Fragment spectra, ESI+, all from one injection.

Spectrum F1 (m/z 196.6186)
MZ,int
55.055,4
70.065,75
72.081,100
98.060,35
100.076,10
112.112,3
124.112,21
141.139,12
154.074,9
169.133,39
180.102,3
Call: No formula scored well. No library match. tR 3.2 min.

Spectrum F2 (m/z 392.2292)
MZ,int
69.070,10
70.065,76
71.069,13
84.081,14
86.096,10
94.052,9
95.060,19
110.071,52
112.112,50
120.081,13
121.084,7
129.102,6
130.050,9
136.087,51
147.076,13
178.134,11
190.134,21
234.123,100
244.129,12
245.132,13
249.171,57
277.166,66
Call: Low-mass fragments fit 147.076 C5H11N2O3+, 136.087 C7H10N3+, 130.050 C5H8NO3+, 129.102 C6H13N2O+, 120.081 C8H10N+, 112.112 C7H14N+, 110.071 C5H8N3+, 95.060 C5H7N2+, 86.096 C5H12N+, 84.081 C5H10N+, 70.065 C4H8N+, 69.070 C5H9+. Candidate ion formulas, none certain: C19H30N5O4+ (93% of fragment height). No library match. tR 3.2 min.

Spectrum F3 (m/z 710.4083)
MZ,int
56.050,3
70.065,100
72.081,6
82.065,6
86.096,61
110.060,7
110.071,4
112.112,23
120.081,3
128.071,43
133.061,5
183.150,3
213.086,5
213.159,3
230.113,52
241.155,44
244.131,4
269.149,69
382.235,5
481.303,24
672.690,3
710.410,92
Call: Low-mass fragments fit 128.071 C6H10NO2+, 112.112 C7H14N+, 110.060 C6H8NO+, 86.096 C5H12N+, 82.065 C5H8N+, 72.081 C4H10N+, 70.065 C4H8N+. No formula scored well. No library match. tR 4.7 min.

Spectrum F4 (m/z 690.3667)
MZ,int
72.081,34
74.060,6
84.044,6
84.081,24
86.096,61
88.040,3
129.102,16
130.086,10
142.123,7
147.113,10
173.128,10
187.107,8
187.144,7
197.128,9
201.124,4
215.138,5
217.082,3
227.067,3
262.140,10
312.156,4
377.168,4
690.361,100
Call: Low-mass fragments fit 173.128 C8H17N2O2+, 147.113 C6H15N2O2+, 142.123 C8H16NO+, 130.086 C6H12NO2+, 129.102 C6H13N2O+, 86.096 C5H12N+, 84.081 C5H10N+, 84.044 C4H6NO+, 74.060 C3H8NO+, 72.081 C4H10N+. No formula scored well. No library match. tR 3.0 min.

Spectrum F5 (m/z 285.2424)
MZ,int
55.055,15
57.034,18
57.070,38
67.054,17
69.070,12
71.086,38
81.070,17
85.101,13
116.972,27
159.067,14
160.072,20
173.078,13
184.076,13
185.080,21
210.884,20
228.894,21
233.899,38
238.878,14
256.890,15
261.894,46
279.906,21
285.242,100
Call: Ion formula C17H33O3+; adduct and structure open. tR 6.8 min.

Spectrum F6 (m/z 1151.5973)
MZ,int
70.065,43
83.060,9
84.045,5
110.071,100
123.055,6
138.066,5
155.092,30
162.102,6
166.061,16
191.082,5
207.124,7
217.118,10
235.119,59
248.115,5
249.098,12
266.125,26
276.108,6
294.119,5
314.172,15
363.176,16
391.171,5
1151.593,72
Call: Ion formula probably C56H83N10O16+. Another ion of the same compound would help confirm this. Confidence 0.70. tR 3.3 min.
Annotated peaks: m/z 1151.593 C56H83N10O16+ (precursor) | m/z 294.119 C12H16N5O4+ | m/z 266.125 C11H16N5O3+ | m/z 249.098 C11H13N4O3+ | m/z 235.119 C11H15N4O2+ | m/z 217.118 C9H17N2O4+ | m/z 207.124 C10H15N4O+ | m/z 191.082 C10H11N2O2+ | m/z 166.061 C7H8N3O2+ | m/z 162.102 C9H12N3+ | m/z 155.092 C6H11N4O+ | m/z 138.066 C6H8N3O+ | m/z 123.055 C6H7N2O+ | m/z 110.071 C5H8N3+ | m/z 84.045 C4H6NO+ | m/z 83.060 C4H7N2+ | m/z 70.065 C4H8N+

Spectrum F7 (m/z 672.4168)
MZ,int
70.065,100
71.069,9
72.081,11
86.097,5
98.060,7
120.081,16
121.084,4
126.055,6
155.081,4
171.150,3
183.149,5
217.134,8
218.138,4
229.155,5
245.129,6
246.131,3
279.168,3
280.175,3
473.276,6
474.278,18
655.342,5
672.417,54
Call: Low-mass fragments fit 126.055 C6H8NO2+, 120.081 C8H10N+, 98.060 C5H8NO+, 86.097 C5H12N+, 72.081 C4H10N+, 70.065 C4H8N+. No formula scored well. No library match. tR 5.0 min.

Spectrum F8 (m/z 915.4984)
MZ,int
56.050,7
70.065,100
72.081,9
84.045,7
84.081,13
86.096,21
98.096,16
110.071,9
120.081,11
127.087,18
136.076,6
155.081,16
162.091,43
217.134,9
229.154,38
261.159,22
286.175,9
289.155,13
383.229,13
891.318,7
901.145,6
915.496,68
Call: Likely formula C48H66N8O10 ([M+H]+, ion C48H67N8O10+). Confidence 0.90. tR 5.2 min.
Annotated peaks: m/z 915.496 C48H67N8O10+ (precursor) | m/z 289.155 C16H21N2O3+ | m/z 286.175 C13H24N3O4+ | m/z 261.159 C15H21N2O2+ | m/z 229.154 C11H21N2O3+ | m/z 217.134 C13H17N2O+ | m/z 162.091 C10H12NO+ | m/z 155.081 C7H11N2O2+ | m/z 136.076 C8H10NO+ | m/z 127.087 C6H11N2O+ | m/z 120.081 C8H10N+ | m/z 110.071 C5H8N3+ | m/z 98.096 C6H12N+ | m/z 86.096 C5H12N+ | m/z 84.081 C5H10N+ | m/z 84.045 C4H6NO+ | m/z 72.081 C4H10N+ | m/z 70.065 C4H8N+ | m/z 56.050 C3H6N+

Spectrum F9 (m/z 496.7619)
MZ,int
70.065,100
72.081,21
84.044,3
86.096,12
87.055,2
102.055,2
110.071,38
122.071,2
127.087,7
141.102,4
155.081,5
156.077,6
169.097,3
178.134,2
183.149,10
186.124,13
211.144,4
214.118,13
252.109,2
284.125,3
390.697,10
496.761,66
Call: Low-mass fragments fit 156.077 C6H10N3O2+, 155.081 C7H11N2O2+, 127.087 C6H11N2O+, 110.071 C5H8N3+, 86.096 C5H12N+, 72.081 C4H10N+, 70.065 C4H8N+. No formula scored well. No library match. tR 3.6 min.

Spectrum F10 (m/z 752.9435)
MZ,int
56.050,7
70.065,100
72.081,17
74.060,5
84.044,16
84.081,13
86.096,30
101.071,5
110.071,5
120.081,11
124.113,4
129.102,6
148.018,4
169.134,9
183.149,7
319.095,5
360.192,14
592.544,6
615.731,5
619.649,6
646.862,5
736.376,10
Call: Low-mass fragments fit 169.134 C9H17N2O+, 129.102 C6H13N2O+, 120.081 C8H10N+, 101.071 C4H9N2O+, 86.096 C5H12N+, 84.081 C5H10N+, 84.044 C4H6NO+, 74.060 C3H8NO+, 72.081 C4H10N+, 70.065 C4H8N+, 56.050 C3H6N+. No formula scored well. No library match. tR 5.2 min.

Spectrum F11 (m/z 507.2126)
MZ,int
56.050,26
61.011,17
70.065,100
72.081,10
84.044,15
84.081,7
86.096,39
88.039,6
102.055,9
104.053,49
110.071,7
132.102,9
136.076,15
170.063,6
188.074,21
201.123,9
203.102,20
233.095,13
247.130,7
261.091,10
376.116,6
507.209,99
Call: Low-mass fragments fit 136.076 C8H10NO+, 132.102 C6H14NO2+, 110.071 C5H8N3+, 102.055 C4H8NO2+, 88.039 C3H6NO2+, 86.096 C5H12N+, 84.081 C5H10N+, 84.044 C4H6NO+, 72.081 C4H10N+, 70.065 C4H8N+, 56.050 C3H6N+. Candidate ion formulas, none certain: C20H35N4O9S+ (100% of fragment height). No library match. tR 3.7 min.

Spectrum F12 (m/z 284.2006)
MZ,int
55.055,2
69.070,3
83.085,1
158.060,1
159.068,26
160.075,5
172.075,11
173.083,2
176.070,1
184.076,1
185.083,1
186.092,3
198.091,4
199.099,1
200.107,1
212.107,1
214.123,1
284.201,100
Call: Likely formula C19H25NO ([M+H]+, ion C19H26NO+). Confidence 0.88. tR 6.6 min.
Annotated peaks: m/z 284.201 C19H26NO+ (precursor) | m/z 212.107 C14H14NO+ (loss of C5H12) | m/z 200.107 C13H14NO+ (loss of C6H12) | m/z 198.091 C13H12NO+ (loss of C6H14) | m/z 186.092 C12H12NO+ (loss of C7H14) | m/z 184.076 C12H10NO+ (loss of C7H16) | m/z 172.075 C11H10NO+ (loss of C8H16) | m/z 160.075 C10H10NO+ (loss of C9H16) | m/z 159.068 C10H9NO+• | m/z 83.085 C6H11+ | m/z 69.070 C5H9+ | m/z 55.055 C4H7+
Possible structures for C19H25NO [M+H]+ (probability): CCCCCCCC=CCc1cc(=O)c2ccccc2[nH]1 (in silico): 0.10 | none of these: 0.90

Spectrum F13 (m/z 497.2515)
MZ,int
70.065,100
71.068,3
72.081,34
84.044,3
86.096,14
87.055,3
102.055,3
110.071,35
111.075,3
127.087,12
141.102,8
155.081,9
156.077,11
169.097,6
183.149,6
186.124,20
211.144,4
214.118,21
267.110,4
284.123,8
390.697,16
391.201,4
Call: Low-mass fragments fit 169.097 C8H13N2O2+, 156.077 C6H10N3O2+, 155.081 C7H11N2O2+, 141.102 C7H13N2O+, 127.087 C6H11N2O+, 110.071 C5H8N3+, 86.096 C5H12N+, 72.081 C4H10N+, 70.065 C4H8N+. No formula scored well. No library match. tR 3.6 min.

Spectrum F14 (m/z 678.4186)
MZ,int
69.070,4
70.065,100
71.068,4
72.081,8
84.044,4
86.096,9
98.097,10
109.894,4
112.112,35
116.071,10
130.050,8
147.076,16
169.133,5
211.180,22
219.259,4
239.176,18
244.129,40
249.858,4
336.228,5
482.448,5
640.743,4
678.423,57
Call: Low-mass fragments fit 169.133 C9H17N2O+, 147.076 C5H11N2O3+, 130.050 C5H8NO3+, 116.071 C5H10NO2+, 112.112 C7H14N+, 98.097 C6H12N+, 86.096 C5H12N+, 72.081 C4H10N+, 70.065 C4H8N+. No formula scored well. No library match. tR 4.9 min.

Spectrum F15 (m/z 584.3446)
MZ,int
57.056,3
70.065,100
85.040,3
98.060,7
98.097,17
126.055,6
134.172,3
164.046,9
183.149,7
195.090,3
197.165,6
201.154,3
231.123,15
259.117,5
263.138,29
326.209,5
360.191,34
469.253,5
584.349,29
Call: Low-mass fragments fit 126.055 C6H8NO2+, 98.097 C6H12N+, 98.060 C5H8NO+, 70.065 C4H8N+. Candidate ion formulas, none certain: C27H52N3NaO7P+ (91% of fragment height). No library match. tR 5.5 min.

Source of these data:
Source: Pseudomonas aeruginosa
Acquired on: Q Exactive
Sample metadata: health: cystic fibrosis clinical isolate; strain: isolate VVP8; medium: Lysogeny Broth (LB); material: culture; extract: ethyl acetate then methanol
Project: P aeruginosa specialized metabolome
